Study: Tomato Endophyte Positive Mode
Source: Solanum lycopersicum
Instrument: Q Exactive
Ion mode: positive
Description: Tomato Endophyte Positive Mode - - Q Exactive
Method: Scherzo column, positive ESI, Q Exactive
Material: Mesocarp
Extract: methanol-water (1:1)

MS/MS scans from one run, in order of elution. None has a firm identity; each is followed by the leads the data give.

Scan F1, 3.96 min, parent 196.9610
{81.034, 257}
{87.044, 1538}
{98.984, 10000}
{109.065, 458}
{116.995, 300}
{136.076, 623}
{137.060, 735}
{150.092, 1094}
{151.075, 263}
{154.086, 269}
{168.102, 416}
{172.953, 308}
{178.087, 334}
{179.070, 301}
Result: The ion at 98.984 would be the monomer if this is a proton-bound dimer. Precursor loses H3PO4 to 98.984. No confident formula. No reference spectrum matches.

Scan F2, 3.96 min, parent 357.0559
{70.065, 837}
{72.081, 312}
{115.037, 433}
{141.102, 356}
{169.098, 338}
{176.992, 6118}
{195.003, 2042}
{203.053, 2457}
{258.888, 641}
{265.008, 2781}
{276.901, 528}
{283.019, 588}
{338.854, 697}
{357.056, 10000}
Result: Precursor loses C6H10O5 to 195.003, C6H12O6 to 176.992. Low-mass fragments fit 141.102 C7H13N2O+, 72.081 C4H10N+, 70.065 C4H8N+. No confident formula. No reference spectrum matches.

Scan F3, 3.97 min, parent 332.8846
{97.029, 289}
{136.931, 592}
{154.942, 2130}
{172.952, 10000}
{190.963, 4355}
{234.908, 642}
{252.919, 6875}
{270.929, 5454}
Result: Likely inorganic or metal-containing ion.

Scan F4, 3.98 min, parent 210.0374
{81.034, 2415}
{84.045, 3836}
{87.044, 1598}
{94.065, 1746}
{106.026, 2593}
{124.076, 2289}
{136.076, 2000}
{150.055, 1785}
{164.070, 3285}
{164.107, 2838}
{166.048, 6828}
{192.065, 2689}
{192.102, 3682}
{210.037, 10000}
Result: C7H9NNaO5+; most likely C7H9NO5 as [M+Na]+. No structure assigned.

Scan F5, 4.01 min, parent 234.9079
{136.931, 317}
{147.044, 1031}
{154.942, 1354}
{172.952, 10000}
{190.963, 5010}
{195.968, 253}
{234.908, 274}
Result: Likely inorganic or metal-containing ion.

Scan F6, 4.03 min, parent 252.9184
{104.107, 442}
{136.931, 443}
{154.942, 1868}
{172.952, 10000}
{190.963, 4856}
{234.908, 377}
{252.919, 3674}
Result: Likely inorganic or metal-containing ion.

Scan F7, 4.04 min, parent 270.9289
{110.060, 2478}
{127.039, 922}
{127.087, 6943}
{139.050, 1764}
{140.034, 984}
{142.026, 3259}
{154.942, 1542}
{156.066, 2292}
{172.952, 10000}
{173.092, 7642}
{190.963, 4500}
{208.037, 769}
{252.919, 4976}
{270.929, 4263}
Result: Precursor loses H2O to 252.919, HPO3 to 190.963, H3PO4 to 172.952. No confident formula. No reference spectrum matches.

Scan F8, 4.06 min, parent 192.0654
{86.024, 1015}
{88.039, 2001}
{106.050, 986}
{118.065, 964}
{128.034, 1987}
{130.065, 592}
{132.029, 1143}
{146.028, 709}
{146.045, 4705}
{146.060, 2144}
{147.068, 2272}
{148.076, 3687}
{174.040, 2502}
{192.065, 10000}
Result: C10H10NO3+; most likely C10H9NO3 as [M+H]+. No structure assigned.
Peaks:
  86.024: C3H4NO2+
  88.039: C3H6NO2+
  118.065: C8H8N+ loss of C2H2O3
  128.034: C5H6NO3+ loss of C5H4
  130.065: C9H8N+ loss of CH2O3
  146.060: C9H8NO+ loss of CH2O2
  147.068: C9H9NO+•
  148.076: C9H10NO+ loss of CO2
  192.065: C10H10NO3+ (precursor)

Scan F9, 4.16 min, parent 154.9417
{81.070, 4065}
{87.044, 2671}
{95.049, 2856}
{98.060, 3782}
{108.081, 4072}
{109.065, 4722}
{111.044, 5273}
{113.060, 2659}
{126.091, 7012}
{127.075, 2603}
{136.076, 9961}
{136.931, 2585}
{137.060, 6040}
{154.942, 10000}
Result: Precursor loses H2O to 136.931. No confident formula. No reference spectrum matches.

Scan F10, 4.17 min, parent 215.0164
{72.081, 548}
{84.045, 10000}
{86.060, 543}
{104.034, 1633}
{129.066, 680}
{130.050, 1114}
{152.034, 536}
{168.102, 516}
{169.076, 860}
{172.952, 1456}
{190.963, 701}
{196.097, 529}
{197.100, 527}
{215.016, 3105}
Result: Tentative composition C6H8NaO7+. This ion alone may not settle the call. Some main peaks are unassigned, so the spectrum may be mixed.

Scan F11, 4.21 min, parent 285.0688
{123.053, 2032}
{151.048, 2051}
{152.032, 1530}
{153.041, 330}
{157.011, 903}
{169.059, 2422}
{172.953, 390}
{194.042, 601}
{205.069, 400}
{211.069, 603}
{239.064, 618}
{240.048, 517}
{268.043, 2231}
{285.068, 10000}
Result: C9H14N2NaO7+; most likely C9H14N2O7 as [M+Na]+. No structure assigned. Class: Carboxylic acids and derivatives.
Peaks:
  123.053: C4H8N2NaO+
  151.048: C5H8N2NaO2+
  152.032: C5H7NNaO3+
  157.011: C4H6NaO5+
  169.059: C5H10N2NaO3+
  194.042: C7H9NNaO4+ loss of C2H5NO3
  211.069: C7H12N2NaO4+ loss of C2H2O3
  239.064: C8H12N2NaO5+ loss of CH2O2
  240.048: C8H11NNaO6+ loss of CH3NO
  268.043: C9H11NNaO7+ loss of NH3
  285.068: C9H14N2NaO7+ (precursor)
Chance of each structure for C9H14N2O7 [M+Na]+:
  NC(=O)CCC(NC(=O)CC(O)C(=O)O)C(=O)O (in silico) 22%
  something else 78%

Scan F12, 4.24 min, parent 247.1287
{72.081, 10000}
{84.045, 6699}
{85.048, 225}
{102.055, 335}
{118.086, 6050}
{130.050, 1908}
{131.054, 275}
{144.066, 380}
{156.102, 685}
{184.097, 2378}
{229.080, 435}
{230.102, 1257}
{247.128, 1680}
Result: [M+H]+ of C10H18N2O5, probably gamma-glutamylvaline, CC(C)C(NC(=O)CCC(N)C(=O)O)C(=O)O. Class: Carboxylic acids and derivatives.
Peaks:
  72.081: C4H10N+ valine immonium
  84.045: C4H6NO+
  118.086: C5H12NO2+ (piece *NC(C(=O)O)C(C)C)
  130.050: C5H8NO3+ (piece *C(=O)CCC(N)C(=O)O)
  156.102: C8H14NO2+ loss of C2H5NO3
  184.097: C9H14NO3+ loss of CH5NO2
  230.102: C10H16NO5+ loss of NH3
  247.128: C10H19N2O5+ (precursor)
Chance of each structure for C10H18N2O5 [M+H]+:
  gamma-glutamylvaline, CC(C)C(NC(=O)CCC(N)C(=O)O)C(=O)O 70%
  2-amino-5-[[(1S)-1-carboxybutyl]amino]-5-oxopentanoic acid, CCCC(NC(=O)CCC(N)C(=O)O)C(=O)O 4%
  something else 26%

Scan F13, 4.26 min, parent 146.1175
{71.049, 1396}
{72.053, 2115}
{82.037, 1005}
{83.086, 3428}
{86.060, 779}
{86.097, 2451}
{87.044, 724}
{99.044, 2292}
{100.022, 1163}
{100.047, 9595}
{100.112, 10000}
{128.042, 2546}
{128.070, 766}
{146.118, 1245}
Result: Ion formula C7H16NO2+; adduct and structure open.

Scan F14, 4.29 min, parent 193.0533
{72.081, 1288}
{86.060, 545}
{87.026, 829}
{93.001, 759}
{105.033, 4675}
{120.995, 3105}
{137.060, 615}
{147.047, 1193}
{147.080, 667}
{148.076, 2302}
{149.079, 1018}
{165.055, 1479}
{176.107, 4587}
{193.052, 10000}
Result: Ion formula C7H13O4S+; adduct and structure open. This ion alone may not settle the call.

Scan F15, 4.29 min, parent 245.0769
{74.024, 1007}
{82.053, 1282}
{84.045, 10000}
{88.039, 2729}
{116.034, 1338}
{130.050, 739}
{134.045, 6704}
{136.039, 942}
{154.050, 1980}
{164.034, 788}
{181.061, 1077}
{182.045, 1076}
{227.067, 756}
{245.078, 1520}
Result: [M+H]+ of C9H12N2O6; a weak lead is PyroGlu-Asp, O=C(O)CC(NC(=O)C1CCC(=O)N1)C(=O)O or something close to it.
Peaks:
  74.024: C2H4NO2+
  84.045: C4H6NO+
  88.039: C3H6NO2+
  116.034: C4H6NO3+
  130.050: C5H8NO3+
  134.045: C4H8NO4+
  136.039: C7H6NO2+
  154.050: C7H8NO3+ loss of C2H5NO3
  164.034: C8H6NO3+ loss of CH7NO3
  181.061: C8H9N2O3+ loss of CH2O2 + H2O
  182.045: C8H8NO4+ loss of CH5NO2
  227.067: C9H11N2O5+ loss of H2O
  245.078: C9H13N2O6+ (precursor)
Chance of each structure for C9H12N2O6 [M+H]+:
  PyroGlu-Asp, O=C(O)CC(NC(=O)C1CCC(=O)N1)C(=O)O 55%
  something else 45%

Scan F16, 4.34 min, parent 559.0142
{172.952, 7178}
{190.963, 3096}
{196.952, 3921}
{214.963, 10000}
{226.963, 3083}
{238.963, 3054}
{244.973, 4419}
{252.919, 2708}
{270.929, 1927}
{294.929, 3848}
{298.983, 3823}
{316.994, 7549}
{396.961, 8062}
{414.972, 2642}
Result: Likely inorganic or metal-containing ion.

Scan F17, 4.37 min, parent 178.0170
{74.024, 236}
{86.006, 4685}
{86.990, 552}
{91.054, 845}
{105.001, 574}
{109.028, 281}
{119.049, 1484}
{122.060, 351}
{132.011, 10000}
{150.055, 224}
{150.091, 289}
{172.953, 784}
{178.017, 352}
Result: [M+H]+ of C5H7NO4S, probably Tidiacic, O=C(O)C1CSC(C(=O)O)N1. Class: Carboxylic acids and derivatives.
Peaks:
  86.006: C3H4NS+ loss of C2H4O4
  86.990: C3H3OS+ loss of C2H5NO3
  105.001: C3H5O2S+ loss of C2H3NO2
  132.011: C4H6NO2S+ loss of CH2O2
  178.017: C5H8NO4S+ (precursor)
Chance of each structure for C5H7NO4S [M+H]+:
  Tidiacic, O=C(O)C1CSC(C(=O)O)N1 72%
  2-(oxaldehydoylamino)-3-sulfanylpropanoic acid, O=CC(=O)NC(CS)C(=O)O 4%
  something else 24%

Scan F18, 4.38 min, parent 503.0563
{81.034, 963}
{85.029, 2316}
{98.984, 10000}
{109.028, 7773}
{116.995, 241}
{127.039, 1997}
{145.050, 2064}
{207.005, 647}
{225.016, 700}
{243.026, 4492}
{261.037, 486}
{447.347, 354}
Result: [M+H]+ of C12H24O17P2; a weak lead is O=P(O)(O)OCC1OC(OC2C(COP(=O)(O)O)OC(O)C(O)C2O)C(O)C(O)C1O or something close to it. Class: Organooxygen compounds.
Peaks:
  81.034: C5H5O+
  85.029: C4H5O2+
  98.984: H4O4P+
  109.028: C6H5O2+
  127.039: C6H7O3+
  145.050: C6H9O4+
  207.005: C6H8O6P+
  225.016: C6H10O7P+
  243.026: C6H12O8P+
  261.037: C6H14O9P+
Chance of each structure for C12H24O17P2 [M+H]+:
  O=P(O)(O)OCC1OC(OC2C(COP(=O)(O)O)OC(O)C(O)C2O)C(O)C(O)C1O 18%
  O=P(O)(O)OCC1OC(OC2OC(COP(=O)(O)O)C(O)C(O)C2O)C(O)C(O)C1O 10%
  O=P(O)(O)OCC1OC(OP(=O)(O)OCC2OC(O)C(O)C(O)C2O)C(O)C(O)C1O 9%
  O=C(COP(=O)(O)OCC(=O)C(O)C(O)C(O)COP(=O)(O)O)C(O)C(O)C(O)CO 9%
  O=P(O)(O)OC1C(O)C(O)C(O)C(O)C1OC1C(O)C(O)C(O)C(O)C1OP(=O)(O)O 5%
  something else 49%

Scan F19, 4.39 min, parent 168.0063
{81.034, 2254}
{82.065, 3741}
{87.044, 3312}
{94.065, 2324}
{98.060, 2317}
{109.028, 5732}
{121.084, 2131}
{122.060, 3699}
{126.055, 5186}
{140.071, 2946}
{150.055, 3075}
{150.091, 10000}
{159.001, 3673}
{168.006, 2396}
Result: Low-mass fragments fit 87.044 C4H7O2+. No confident formula. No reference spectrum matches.

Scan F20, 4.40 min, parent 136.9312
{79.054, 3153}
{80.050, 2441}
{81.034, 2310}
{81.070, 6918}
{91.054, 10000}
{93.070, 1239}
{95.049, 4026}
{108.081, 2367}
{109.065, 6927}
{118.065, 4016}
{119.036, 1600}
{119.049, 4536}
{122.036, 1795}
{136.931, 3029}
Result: No confident formula. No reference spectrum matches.

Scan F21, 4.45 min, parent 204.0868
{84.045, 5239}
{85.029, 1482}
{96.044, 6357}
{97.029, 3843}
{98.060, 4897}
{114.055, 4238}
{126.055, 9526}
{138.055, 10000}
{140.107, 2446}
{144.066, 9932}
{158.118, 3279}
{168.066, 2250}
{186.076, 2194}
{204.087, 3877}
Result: Likely N-acetylglucosamine, CC(=O)NC1C(O)OC(CO)C(O)C1O or a close isomer (C8H15NO6, [M+H-H2O]+). Class: Organooxygen compounds.
Peaks:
  84.045: C4H6NO+
  85.029: C4H5O2+
  96.044: C5H6NO+
  97.029: C5H5O2+
  98.060: C5H8NO+
  114.055: C5H8NO2+ loss of C3H6O3
  126.055: C6H8NO2+ loss of C2H6O3
  138.055: C7H8NO2+ loss of CH6O3
  144.066: C6H10NO3+ loss of C2H4O2
  168.066: C8H10NO3+ loss of 2 H2O
  186.076: C8H12NO4+ loss of H2O
  204.087: C8H14NO5+ (precursor)
Chance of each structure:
  N-acetylglucosamine, CC(=O)NC1C(O)OC(CO)C(O)C1O as [M+H-H2O]+ 36%
  N-Acetyl-D-Mannosamine, CC(=O)NC(C=O)C(O)C(O)C(O)CO as [M+H-H2O]+ 8%
  CC1=NC2C(O1)OC(CO)C(O)C2O as [M+H]+ 5%
  CC(=O)NC1C(O)C(O)OC(CO)C1O as [M+H-H2O]+ 3%
  something else 48%

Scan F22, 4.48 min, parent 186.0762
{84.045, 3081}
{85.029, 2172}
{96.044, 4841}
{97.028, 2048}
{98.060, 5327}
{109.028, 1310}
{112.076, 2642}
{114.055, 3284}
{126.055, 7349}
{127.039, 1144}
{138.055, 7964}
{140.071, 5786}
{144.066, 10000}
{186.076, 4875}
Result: Ion formula C8H12NO4+; adduct and structure open. This scan alone may not settle the call.
Peaks:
  84.045: C4H6NO+
  85.029: C4H5O2+
  96.044: C5H6NO+ loss of C3H6O3
  97.028: C5H5O2+ loss of C3H7NO2
  98.060: C5H8NO+ loss of C3H4O3
  109.028: C6H5O2+ loss of C2H7NO2
  112.076: C6H10NO+ loss of C2H2O3
  114.055: C5H8NO2+ loss of C3H4O2
  126.055: C6H8NO2+ loss of C2H4O2
  127.039: C6H7O3+ loss of C2H5NO
  138.055: C7H8NO2+ loss of CH4O2
  140.071: C7H10NO2+ loss of CH2O2
  144.066: C6H10NO3+ loss of C2H2O
  186.076: C8H12NO4+ (precursor)

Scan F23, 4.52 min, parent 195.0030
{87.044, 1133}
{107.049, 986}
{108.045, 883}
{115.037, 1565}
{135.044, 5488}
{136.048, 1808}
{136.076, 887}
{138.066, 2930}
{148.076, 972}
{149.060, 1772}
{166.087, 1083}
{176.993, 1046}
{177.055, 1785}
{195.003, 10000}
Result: Ion formula C3H9NaO6P+; adduct and structure open. This scan alone may not settle the call.

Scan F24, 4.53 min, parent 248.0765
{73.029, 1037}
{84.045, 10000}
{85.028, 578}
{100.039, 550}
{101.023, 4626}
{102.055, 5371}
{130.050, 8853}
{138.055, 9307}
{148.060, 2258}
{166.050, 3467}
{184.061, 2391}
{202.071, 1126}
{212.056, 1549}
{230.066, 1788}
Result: Tentatively N(2)-Succinylglutamate, O=C(O)CCC(=O)NC(CCC(=O)O)C(=O)O (C9H13NO7, [M+H]+). Class: Carboxylic acids and derivatives.
Peaks:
  73.029: C3H5O2+
  84.045: C4H6NO+
  85.028: C4H5O2+
  100.039: C4H6NO2+
  101.023: C4H5O3+
  102.055: C4H8NO2+
  130.050: C5H8NO3+
  138.055: C7H8NO2+
  148.060: C5H10NO4+
  166.050: C8H8NO3+ loss of CH6O4
  184.061: C8H10NO4+ loss of CH2O2 + H2O
  202.071: C8H12NO5+ loss of CH2O2
  212.056: C9H10NO5+ loss of 2 H2O
  230.066: C9H12NO6+ loss of H2O
Chance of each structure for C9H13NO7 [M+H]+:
  N(2)-Succinylglutamate, O=C(O)CCC(=O)NC(CCC(=O)O)C(=O)O 64%
  something else 36%

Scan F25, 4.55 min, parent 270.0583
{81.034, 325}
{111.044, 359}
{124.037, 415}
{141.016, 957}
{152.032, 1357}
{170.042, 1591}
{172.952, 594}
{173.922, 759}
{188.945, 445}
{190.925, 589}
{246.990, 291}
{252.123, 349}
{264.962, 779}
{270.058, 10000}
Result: C9H13NNaO7+; most likely C9H13NO7 as [M+Na]+. No structure assigned. Class: Carboxylic acids and derivatives.
Peaks:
  81.034: C5H5O+
  111.044: C6H7O2+
  124.037: C4H7NNaO2+
  141.016: C4H6NaO4+
  152.032: C5H7NNaO3+
  170.042: C5H9NNaO4+
  270.058: C9H13NNaO7+ (precursor)
Chance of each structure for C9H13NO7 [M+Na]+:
  N(2)-Succinylglutamate, O=C(O)CCC(=O)NC(CCC(=O)O)C(=O)O 32%
  something else 68%

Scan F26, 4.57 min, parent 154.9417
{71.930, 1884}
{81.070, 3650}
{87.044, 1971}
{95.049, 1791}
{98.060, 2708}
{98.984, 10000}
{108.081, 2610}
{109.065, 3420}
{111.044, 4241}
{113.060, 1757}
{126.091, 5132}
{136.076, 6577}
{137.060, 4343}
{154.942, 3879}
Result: No confident formula. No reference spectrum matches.

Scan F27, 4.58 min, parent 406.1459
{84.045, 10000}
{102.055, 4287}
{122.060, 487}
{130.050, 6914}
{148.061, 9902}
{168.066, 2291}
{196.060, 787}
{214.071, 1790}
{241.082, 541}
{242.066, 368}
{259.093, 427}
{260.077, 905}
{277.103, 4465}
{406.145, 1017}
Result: Tentatively H-gamma-Glu-gamma-Glu-Glu-OH, NC(CCC(=O)NC(CCC(=O)NC(CCC(=O)O)C(=O)O)C(=O)O)C(=O)O (C15H23N3O10, [M+H]+). Class: Carboxylic acids and derivatives.
Peaks:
  84.045: C4H6NO+
  102.055: C4H8NO2+
  122.060: C7H8NO+
  130.050: C5H8NO3+
  148.061: C5H10NO4+
  168.066: C8H10NO3+
  196.060: C9H10NO4+
  214.071: C9H12NO5+
  241.082: C10H13N2O5+
  259.093: C10H15N2O6+
  260.077: C10H14NO7+
  277.103: C10H17N2O7+
  406.145: C15H24N3O10+ (precursor)
Chance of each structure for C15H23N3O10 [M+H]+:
  H-gamma-Glu-gamma-Glu-Glu-OH, NC(CCC(=O)NC(CCC(=O)NC(CCC(=O)O)C(=O)O)C(=O)O)C(=O)O 55%
  H-Glu-Glu-Glu-OH, NC(CCC(=O)O)C(=O)NC(CCC(=O)O)C(=O)NC(CCC(=O)O)C(=O)O 6%
  NC(CCC(=O)NC(CCC(=O)O)C(=O)NC(CCC(=O)O)C(=O)O)C(=O)O 5%
  NC(CCC(=O)O)C(=O)NC(CCC(=O)NC(CCC(=O)O)C(=O)O)C(=O)O 3%
  something else 31%

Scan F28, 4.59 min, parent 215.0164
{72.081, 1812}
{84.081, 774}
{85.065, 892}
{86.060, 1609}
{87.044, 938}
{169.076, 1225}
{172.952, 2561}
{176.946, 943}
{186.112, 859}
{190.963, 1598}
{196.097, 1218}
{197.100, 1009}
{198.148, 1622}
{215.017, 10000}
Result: Likely inorganic or metal-containing ion. This scan alone may not settle the call.

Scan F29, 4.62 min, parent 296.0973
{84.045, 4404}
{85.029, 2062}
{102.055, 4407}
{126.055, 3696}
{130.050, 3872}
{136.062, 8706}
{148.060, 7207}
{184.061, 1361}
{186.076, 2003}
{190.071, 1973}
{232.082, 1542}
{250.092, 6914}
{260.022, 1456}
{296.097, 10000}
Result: Ion formula C10H18NO9+; adduct and structure open. This ion alone may not settle the call.
Peaks:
  84.045: C4H6NO+
  85.029: C4H5O2+
  102.055: C4H8NO2+
  126.055: C6H8NO2+
  130.050: C5H8NO3+
  148.060: C5H10NO4+
  184.061: C8H10NO4+
  186.076: C8H12NO4+
  190.071: C7H12NO5+
  232.082: C9H14NO6+ loss of CH2O2 + H2O
  250.092: C9H16NO7+ loss of CH2O2
  296.097: C10H18NO9+ (precursor)
